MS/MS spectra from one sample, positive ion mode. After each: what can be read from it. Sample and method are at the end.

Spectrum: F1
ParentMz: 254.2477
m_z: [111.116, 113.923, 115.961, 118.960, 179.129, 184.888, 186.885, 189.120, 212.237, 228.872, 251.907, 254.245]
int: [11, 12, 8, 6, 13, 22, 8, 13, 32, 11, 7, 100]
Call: Best ion formula, uncertain: C16H32NO+. Retention 13.2 min.

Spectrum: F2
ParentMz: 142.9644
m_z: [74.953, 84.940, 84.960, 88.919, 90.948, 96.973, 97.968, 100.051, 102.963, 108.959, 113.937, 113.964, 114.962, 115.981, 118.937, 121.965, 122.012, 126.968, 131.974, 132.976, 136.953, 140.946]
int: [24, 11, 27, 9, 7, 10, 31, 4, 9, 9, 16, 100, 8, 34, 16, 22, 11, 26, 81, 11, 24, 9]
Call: Likely inorganic or metal-containing ion. Confidence 0.80. Retention 15.0 min.

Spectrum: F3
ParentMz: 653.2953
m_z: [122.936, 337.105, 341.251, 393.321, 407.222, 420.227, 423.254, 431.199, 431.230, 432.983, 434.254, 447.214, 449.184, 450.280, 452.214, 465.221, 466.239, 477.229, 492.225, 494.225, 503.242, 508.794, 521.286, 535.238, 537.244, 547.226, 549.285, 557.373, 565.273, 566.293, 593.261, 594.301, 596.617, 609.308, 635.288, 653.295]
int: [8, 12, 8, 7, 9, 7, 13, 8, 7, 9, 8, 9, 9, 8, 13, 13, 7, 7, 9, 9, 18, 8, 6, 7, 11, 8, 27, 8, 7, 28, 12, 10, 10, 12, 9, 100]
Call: Best ion formula, uncertain: C37H41N4O7+. This scan alone may not settle the call. Confidence 0.75. Retention 10.8 min.
Peaks: 450.280: C32H36NO+; 452.214: C25H30N3O5+; 466.239: C31H32NO3+ (C6H9N3O4 lost); 492.225: C31H30N3O3+ (C6H11NO4 lost); 535.238: C30H35N2O7+ (C7H6N2 lost); 547.226: C34H31N2O5+ (C3H10N2O2 lost); 565.273: C35H37N2O5+ (C2H4N2O2 lost); 566.293: C36H40NO5+ (CHN3O2 lost); 593.261: C36H37N2O6+ (CH4N2O lost); 609.308: C36H41N4O5+ (CO2 lost); 635.288: C37H39N4O6+ (H2O lost); 653.295: C37H41N4O7+ (precursor)

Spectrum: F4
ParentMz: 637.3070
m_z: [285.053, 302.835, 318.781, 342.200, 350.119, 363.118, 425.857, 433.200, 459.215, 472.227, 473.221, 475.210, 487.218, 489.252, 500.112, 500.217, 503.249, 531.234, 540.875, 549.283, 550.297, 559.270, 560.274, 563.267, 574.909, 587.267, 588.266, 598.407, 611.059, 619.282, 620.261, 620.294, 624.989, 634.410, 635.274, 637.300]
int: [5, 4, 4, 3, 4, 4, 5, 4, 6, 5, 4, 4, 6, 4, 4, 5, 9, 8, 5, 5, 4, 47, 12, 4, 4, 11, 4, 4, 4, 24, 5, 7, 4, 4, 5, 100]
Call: Best ion formula, uncertain: C37H41N4O6+. This scan alone may not settle the call. Confidence 0.80. Retention 10.9 min.
Peaks: 342.200: C16H28N3O5+; 350.119: C24H16NO2+; 472.227: C33H30NO2+ (C4H11N3O4 lost); 503.249: C30H35N2O5+ (C7H6N2O lost); 549.283: C34H37N4O3+ (C3H4O3 lost); 550.297: C36H40NO4+ (CHN3O2 lost); 559.270: C35H35N4O3+ (C2H6O3 lost); 563.267: C34H35N4O4+ (C3H6O2 lost); 587.267: C36H35N4O4+ (CH6O2 lost); 637.300: C37H41N4O6+ (precursor)
Chance of each structure for C37H40N4O6 [M+H]+: C=CC12C=C(C)C(O)(C=C3N=C(C=C4N=C(C=c5cc(C)c([nH]5)=C1)C(C)=C4C(=CCC=O)CC(=O)OC)C(CCC(=O)OC)=C3C)N2, p=7%; C=CC12C=C(C=CCC=O)C(O)(C=C3N=C(C=C4N=C(C=c5cc(C)c([nH]5)=C1)C(C)=C4CCC(=O)OC)C(CCC(=O)OC)=C3C)N2, p=5%; none of these, p=88%

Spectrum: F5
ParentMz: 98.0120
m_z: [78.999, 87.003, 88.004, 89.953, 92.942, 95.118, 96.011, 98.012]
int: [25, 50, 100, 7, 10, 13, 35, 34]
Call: Best ion formula, uncertain: C2H3F2O2+. What was isolated is the M+1 isotope of that ion. Retention 14.7 min.

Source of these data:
Organism or sample type: Citrus sinensis
MS platform: maXis 4G
Preparation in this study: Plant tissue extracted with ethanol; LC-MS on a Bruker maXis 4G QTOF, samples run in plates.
Sample: strain: Hamlin; material: Budwood
Data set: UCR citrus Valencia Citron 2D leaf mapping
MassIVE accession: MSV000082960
